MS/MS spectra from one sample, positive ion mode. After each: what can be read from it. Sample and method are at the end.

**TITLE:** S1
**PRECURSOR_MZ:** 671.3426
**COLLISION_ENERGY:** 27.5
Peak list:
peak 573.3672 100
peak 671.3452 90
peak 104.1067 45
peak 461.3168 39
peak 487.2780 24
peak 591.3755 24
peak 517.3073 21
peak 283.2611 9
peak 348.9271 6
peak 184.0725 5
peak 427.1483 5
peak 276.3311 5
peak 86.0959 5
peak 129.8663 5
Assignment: Ion formula probably C31H57N2NaO8PS+. Another ion of the same compound would help confirm this. Confidence 0.73. Elutes at 7.7 min.
Peak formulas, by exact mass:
86.0959: C5H12N+
104.1067: C5H14NO+
427.1483: C18H29NaO8P+
573.3672: C31H54N2NaO4S+
671.3452: C31H57N2NaO8PS+ precursor

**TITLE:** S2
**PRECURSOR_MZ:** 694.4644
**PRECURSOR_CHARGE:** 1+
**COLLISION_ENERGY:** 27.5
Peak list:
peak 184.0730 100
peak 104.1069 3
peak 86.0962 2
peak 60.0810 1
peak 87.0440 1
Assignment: A weak lead: PS 29:0, C35H68NO10P, [M+H]+. Confidence 0.54. Elutes at 7.7 min.

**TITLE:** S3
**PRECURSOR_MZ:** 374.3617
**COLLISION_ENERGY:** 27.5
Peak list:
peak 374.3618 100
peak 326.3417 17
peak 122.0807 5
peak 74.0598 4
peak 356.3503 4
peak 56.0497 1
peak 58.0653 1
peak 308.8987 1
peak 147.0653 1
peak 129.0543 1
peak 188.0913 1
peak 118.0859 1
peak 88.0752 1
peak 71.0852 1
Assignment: Tentatively N,N-bis(2-hydroxyethyl)octadecan-1-amine oxide, CCCCCCCCCCCCCCCCCC[N+]([O-])(CCO)CCO or a related isomer (C22H47NO3, [M+H]+). Confidence 0.58. Elutes at 7.6 min.
Peak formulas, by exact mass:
56.0497: C3H6N+
58.0653: C3H8N+
71.0852: C5H11+
74.0598: C3H8NO+
88.0752: C4H10NO+
118.0859: C5H12NO2+
122.0807: C4H12NO3+
326.3417: C21H44NO+
374.3618: C22H48NO3+ precursor
Chance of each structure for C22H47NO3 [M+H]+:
N,N-bis(2-hydroxyethyl)octadecan-1-amine oxide, CCCCCCCCCCCCCCCCCC[N+]([O-])(CCO)CCO: 0.58
something else: 0.42

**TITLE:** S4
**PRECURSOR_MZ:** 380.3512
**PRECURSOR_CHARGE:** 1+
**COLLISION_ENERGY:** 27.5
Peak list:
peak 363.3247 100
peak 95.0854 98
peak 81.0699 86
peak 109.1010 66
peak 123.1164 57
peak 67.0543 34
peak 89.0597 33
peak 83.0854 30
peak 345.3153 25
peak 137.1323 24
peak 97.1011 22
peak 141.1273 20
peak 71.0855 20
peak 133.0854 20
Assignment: Ion C24H46NO2+, likely [M+NH4]+ of C24H42O2; structure open. Confidence 0.84. Elutes at 7.8 min.
Peak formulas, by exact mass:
67.0543: C5H7+
71.0855: C5H11+
81.0699: C6H9+
83.0854: C6H11+
95.0854: C7H11+
97.1011: C7H13+
109.1010: C8H13+
123.1164: C9H15+
137.1323: C10H17+
141.1273: C9H17O+
345.3153: C24H41O+
363.3247: C24H43O2+

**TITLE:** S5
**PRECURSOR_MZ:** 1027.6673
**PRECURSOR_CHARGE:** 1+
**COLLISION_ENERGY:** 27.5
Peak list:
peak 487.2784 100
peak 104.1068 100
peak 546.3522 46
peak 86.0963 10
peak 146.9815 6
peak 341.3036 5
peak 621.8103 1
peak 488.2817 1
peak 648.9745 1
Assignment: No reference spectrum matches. No confident formula. Fragments with one fitting formula: 104.1068 C5H14NO+, 86.0963 C5H12N+. Elutes at 7.8 min.

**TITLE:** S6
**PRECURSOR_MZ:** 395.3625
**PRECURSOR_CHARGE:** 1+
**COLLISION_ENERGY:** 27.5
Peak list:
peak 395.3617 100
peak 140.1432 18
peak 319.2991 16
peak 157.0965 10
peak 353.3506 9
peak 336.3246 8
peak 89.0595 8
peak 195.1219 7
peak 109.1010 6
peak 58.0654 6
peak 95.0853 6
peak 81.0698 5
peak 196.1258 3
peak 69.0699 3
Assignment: Ion formula probably C24H47N2O2+. Confidence 0.57. Elutes at 7.7 min.
Peak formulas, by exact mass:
58.0654: C3H8N+
69.0699: C5H9+
81.0698: C6H9+
95.0853: C7H11+
109.1010: C8H13+
140.1432: C9H18N+
157.0965: C7H13N2O2+
319.2991: C22H39O+
336.3246: C22H42NO+
395.3617: C24H47N2O2+ precursor

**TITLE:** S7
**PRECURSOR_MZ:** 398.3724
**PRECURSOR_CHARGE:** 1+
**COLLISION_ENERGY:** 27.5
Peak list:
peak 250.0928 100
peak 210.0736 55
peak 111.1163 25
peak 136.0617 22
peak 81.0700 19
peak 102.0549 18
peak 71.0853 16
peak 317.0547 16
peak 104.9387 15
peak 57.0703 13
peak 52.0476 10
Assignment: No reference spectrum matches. No confident formula. Fragments with one fitting formula: 136.0617 C5H6N5+, 111.1163 C8H15+, 102.0549 C4H8NO2+, 81.0700 C6H9+, 71.0853 C5H11+, 57.0703 C4H9+. Elutes at 7.8 min.

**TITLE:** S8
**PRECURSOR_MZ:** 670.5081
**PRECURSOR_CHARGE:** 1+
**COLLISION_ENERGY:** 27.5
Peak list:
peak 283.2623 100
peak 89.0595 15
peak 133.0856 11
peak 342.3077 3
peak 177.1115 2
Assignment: Tentatively CCCCCCCCCCCCCCCC(=O)OCCOCCOCCOCCOCCOCCOCCOCCOCCO or a related isomer (C34H68O11, [M+NH4]+). Likely class: Fatty Acyls. Confidence 0.51. Elutes at 7.8 min.
Peak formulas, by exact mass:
89.0595: C4H9O2+
133.0856: C6H13O3+
283.2623: C18H35O2+
Chance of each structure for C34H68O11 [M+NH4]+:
CCCCCCCCCCCCCCCC(=O)OCCOCCOCCOCCOCCOCCOCCOCCOCCO: 0.51
something else: 0.49

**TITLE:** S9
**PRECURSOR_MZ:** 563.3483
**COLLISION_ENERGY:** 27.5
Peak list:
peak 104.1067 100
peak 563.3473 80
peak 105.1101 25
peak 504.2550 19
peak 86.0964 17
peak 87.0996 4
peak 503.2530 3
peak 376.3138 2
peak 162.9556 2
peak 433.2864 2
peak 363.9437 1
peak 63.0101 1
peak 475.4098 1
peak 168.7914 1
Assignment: Ion C29H52N2NaO5S+, likely [M+Na]+ of C29H52N2O5S; structure open. Another ion of the same compound would help confirm this. Confidence 0.89. The spectrum may be mixed. Elutes at 7.7 min.
Peak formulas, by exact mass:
86.0964: C5H12N+
104.1067: C5H14NO+
563.3473: C29H52N2NaO5S+ precursor

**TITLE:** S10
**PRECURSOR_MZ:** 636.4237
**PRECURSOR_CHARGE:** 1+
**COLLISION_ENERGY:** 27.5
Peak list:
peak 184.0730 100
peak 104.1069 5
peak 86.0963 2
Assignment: Likely the lipid PC 24:1;O (C32H62NO9P, [M+H]+). Confidence 0.88. Elutes at 7.7 min.
Peak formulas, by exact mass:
104.1069: C5H14NO+

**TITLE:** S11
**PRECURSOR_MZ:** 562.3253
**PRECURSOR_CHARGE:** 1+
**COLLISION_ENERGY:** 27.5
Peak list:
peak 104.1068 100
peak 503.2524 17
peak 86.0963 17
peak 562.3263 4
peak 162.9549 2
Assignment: A weak lead: LPC 18:0, C26H54NO7P, [M+K]+. Confidence 0.56. Elutes at 7.6 min.
Peak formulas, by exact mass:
86.0963: C5H12N+
104.1068: C5H14NO+
503.2524: C23H45KO7P+
562.3263: C26H54KNO7P+ precursor

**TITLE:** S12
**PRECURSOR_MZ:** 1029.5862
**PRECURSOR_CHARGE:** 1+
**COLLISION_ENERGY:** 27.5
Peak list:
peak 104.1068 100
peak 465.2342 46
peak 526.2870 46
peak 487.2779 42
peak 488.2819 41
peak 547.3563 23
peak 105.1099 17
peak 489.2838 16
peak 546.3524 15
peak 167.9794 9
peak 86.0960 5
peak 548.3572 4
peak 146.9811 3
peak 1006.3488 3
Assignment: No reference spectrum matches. No confident formula. Fragments with one fitting formula: 104.1068 C5H14NO+, 86.0960 C5H12N+. Elutes at 7.8 min.

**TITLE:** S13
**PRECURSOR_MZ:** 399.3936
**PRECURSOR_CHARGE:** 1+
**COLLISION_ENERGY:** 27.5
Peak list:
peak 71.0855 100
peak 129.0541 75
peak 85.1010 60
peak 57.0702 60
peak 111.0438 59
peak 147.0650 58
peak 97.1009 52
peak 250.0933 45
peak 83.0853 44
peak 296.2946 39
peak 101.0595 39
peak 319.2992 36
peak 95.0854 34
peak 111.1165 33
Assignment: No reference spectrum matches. No confident formula. Fragments with one fitting formula: 147.0650 C6H11O4+, 129.0541 C6H9O3+, 111.1165 C8H15+, 111.0438 C6H7O2+, 101.0595 C5H9O2+, 97.1009 C7H13+, 95.0854 C7H11+, 85.1010 C6H13+, 83.0853 C6H11+, 71.0855 C5H11+, 57.0702 C4H9+. Elutes at 7.7 min.

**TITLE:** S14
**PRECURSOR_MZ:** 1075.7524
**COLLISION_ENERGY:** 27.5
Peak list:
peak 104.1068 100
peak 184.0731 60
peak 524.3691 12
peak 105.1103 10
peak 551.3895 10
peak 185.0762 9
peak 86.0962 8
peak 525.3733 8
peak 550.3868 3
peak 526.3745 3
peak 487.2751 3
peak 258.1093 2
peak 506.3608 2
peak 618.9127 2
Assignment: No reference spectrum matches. No confident formula. Fragments with one fitting formula: 104.1068 C5H14NO+, 86.0962 C5H12N+. Elutes at 7.6 min.

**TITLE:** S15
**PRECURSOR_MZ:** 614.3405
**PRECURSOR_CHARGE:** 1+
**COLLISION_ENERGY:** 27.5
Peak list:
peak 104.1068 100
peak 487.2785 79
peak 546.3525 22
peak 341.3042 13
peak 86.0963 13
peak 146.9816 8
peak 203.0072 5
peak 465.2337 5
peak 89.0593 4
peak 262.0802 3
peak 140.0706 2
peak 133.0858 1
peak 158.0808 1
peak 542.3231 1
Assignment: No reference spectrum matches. No confident formula. Fragments with one fitting formula: 104.1068 C5H14NO+, 86.0963 C5H12N+. Elutes at 7.6 min.

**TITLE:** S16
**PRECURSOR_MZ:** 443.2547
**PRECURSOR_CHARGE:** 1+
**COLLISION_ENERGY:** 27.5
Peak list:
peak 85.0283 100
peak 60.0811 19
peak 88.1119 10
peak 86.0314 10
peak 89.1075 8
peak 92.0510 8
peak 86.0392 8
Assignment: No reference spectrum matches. No confident formula. Fragments with one fitting formula: 89.1075 C4H13N2+, 88.1119 C5H14N+, 85.0283 C4H5O2+, 60.0811 C3H10N+. Elutes at 7.7 min.

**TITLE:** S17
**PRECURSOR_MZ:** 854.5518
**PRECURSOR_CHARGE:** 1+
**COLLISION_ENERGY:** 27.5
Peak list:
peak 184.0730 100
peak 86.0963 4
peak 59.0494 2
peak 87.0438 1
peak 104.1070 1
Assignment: Tentatively PC(18:4(6Z,9Z,12Z,15Z)/PGF1alpha), CCC=CCC=CCC=CCC=CCCCCC(=O)OCC(COP(=O)([O-])OCC[N+](C)(C)C)OC(=O)CCCCCCC1C(O)CC(O)C1C=CC(O)CCCCC or a related isomer (C46H80NO11P, [M+H]+). Confidence 0.51. Elutes at 7.8 min.
Peak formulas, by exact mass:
86.0963: C5H12N+
Chance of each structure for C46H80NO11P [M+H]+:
PC(18:4(6Z,9Z,12Z,15Z)/PGF1alpha), CCC=CCC=CCC=CCC=CCCCCC(=O)OCC(COP(=O)([O-])OCC[N+](C)(C)C)OC(=O)CCCCCCC1C(O)CC(O)C1C=CC(O)CCCCC: 0.23
CCC=CCC(O)C=CC1C2CC(OO2)C1CC=CCCCC(=O)OC(COC(=O)CCCCCCCC=CCCCCCCCC)COP(=O)([O-])OCC[N+](C)(C)C: 0.03
something else: 0.74

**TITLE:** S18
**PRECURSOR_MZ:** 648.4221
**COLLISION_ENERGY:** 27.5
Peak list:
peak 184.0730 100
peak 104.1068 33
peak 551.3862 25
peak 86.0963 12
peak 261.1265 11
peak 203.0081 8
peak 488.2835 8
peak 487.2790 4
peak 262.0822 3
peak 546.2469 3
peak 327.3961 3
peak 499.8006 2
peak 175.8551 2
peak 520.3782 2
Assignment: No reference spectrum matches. No confident formula. Fragments with one fitting formula: 104.1068 C5H14NO+, 86.0963 C5H12N+. Elutes at 7.6 min.

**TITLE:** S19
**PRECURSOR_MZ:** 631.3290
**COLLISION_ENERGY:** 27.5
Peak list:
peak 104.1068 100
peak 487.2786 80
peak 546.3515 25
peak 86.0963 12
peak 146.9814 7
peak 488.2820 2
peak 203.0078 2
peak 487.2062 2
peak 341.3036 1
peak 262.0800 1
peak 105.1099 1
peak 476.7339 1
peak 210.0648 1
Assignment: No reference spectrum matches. No confident formula. Fragments with one fitting formula: 104.1068 C5H14NO+, 86.0963 C5H12N+. Elutes at 7.6 min.

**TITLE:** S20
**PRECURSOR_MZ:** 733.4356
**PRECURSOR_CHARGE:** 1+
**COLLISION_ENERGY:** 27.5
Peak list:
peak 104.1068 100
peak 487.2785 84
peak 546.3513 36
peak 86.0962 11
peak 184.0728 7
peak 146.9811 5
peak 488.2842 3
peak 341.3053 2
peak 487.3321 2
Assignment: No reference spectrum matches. No confident formula. Fragments with one fitting formula: 104.1068 C5H14NO+, 86.0962 C5H12N+. Elutes at 7.6 min.

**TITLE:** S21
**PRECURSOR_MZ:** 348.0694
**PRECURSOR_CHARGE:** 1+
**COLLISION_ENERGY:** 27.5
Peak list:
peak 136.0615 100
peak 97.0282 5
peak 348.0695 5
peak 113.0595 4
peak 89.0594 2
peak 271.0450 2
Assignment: Tentatively adenosine 5'-monophosphate, Nc1ncnc2c1ncn2C1OC(COP(=O)(O)O)C(O)C1O or a related isomer (C10H14N5O7P, [M+H]+). Confidence 0.52. Elutes at 7.7 min.
Peak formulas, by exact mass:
97.0282: C5H5O2+
113.0595: C6H9O2+
136.0615: C5H6N5+
348.0695: C10H15N5O7P+ precursor
Chance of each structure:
adenosine 5'-monophosphate, Nc1ncnc2c1ncn2C1OC(COP(=O)(O)O)C(O)C1O as [M+H]+: 0.48
2'-Adenylic acid, Nc1ncnc2c1ncn2C1OC(CO)C(O)C1OP(=O)(O)O as [M+H]+: 0.06
Alpha-adenosine monophosphate, Nc1ncnc2ncn(C3OC(COP(=O)(O)O)C(O)C3O)c12 as [M+H]+: 0.04
3'-AMP, Nc1ncnc2c1ncn2C1OC(CO)C(OP(=O)(O)O)C1O as [M+H]+: 0.04
Nc1ncnc2c1ncn2C1OC(CO)C(O[P+](O)(O)O)C1O as [M]+: 0.03
something else: 0.35

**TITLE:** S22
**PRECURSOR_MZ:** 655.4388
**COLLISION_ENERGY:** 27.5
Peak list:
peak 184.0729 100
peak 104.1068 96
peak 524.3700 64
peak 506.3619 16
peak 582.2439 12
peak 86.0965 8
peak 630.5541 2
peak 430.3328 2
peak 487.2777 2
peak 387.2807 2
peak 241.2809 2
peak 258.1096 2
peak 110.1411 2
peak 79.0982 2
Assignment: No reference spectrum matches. No confident formula. Fragments with one fitting formula: 104.1068 C5H14NO+, 86.0965 C5H12N+. Elutes at 7.6 min.

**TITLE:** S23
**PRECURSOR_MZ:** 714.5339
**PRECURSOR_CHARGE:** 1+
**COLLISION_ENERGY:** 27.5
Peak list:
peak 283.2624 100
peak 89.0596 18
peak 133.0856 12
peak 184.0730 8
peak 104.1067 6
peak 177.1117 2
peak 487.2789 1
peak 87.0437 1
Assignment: Likely CCCCCCCCCCCCCCCC(=O)OCCOCCOCCOCCOCCOCCOCCOCCOCCOCCO or a close isomer (C36H72O12, [M+NH4]+). Confidence 0.72. Elutes at 7.6 min.
Peak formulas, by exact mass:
89.0596: C4H9O2+
133.0856: C6H13O3+
283.2624: C18H35O2+
Chance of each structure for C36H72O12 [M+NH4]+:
CCCCCCCCCCCCCCCC(=O)OCCOCCOCCOCCOCCOCCOCCOCCOCCOCCO: 0.72
something else: 0.28

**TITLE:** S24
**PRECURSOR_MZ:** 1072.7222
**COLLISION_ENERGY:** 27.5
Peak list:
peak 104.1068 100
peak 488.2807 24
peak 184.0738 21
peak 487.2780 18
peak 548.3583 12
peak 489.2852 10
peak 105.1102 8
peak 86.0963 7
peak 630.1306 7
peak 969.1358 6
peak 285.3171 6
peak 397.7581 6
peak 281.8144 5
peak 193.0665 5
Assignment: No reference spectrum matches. No confident formula. Fragments with one fitting formula: 104.1068 C5H14NO+, 86.0963 C5H12N+. Elutes at 7.6 min.

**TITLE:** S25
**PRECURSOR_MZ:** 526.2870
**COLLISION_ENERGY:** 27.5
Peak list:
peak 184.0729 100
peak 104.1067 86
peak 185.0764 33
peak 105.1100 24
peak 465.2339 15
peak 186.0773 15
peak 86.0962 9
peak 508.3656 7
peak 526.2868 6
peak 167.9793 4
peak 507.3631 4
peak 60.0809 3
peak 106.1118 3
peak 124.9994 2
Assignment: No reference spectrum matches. No confident formula. Fragments with one fitting formula: 104.1067 C5H14NO+, 86.0962 C5H12N+. The spectrum may be mixed. Elutes at 7.7 min.

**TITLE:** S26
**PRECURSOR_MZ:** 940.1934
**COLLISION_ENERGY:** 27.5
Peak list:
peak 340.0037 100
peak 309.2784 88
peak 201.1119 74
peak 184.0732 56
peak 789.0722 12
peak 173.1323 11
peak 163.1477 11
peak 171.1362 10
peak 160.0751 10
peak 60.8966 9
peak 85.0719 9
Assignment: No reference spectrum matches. No confident formula. Fragments with one fitting formula: 173.1323 C13H17+, 163.1477 C12H19+. Elutes at 7.8 min.

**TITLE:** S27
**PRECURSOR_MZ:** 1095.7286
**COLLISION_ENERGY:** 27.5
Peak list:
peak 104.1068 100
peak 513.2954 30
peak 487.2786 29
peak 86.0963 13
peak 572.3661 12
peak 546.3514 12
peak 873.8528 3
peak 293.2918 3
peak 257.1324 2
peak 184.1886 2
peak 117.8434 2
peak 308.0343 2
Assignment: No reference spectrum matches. No confident formula. Fragments with one fitting formula: 104.1068 C5H14NO+, 86.0963 C5H12N+. Elutes at 7.6 min.

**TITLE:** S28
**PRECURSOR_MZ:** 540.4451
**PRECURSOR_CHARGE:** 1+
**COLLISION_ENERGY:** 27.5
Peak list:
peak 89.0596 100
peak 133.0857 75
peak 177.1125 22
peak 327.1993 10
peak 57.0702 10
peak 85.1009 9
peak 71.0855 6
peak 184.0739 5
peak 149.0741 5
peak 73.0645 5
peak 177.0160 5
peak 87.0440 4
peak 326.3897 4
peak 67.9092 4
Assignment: Tentatively CCCCCCCCCCCCCCOCCOCCOCCOCCOCCOCCOCCO or a related isomer (C28H58O8, [M+NH4]+). Confidence 0.59. Elutes at 7.7 min.
Peak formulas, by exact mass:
57.0702: C4H9+
71.0855: C5H11+
73.0645: C4H9O+
85.1009: C6H13+
87.0440: C4H7O2+
Chance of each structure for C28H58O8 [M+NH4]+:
CCCCCCCCCCCCCCOCCOCCOCCOCCOCCOCCOCCO: 0.59
something else: 0.41

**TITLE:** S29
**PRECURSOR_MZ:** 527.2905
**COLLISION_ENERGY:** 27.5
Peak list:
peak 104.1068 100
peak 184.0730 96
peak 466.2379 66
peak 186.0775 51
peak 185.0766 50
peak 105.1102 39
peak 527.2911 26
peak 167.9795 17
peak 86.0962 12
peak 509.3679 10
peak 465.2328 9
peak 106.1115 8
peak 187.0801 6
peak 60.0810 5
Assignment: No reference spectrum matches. No confident formula. Fragments with one fitting formula: 104.1068 C5H14NO+, 86.0962 C5H12N+, 60.0810 C3H10N+. The spectrum may be mixed. Elutes at 7.8 min.

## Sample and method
Acquired on: Thermo Q Exactive Orbitrap
Study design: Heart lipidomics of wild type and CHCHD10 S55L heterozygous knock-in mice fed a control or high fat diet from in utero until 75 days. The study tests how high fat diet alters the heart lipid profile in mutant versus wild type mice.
Method: positive mode
Run type: pooled QC
This injection: material: Heart; chromatography: Reversed phase; Imtakt Cadenza CD-C18 (150 x 2.1mm, 3um); sample source: Heart
Project: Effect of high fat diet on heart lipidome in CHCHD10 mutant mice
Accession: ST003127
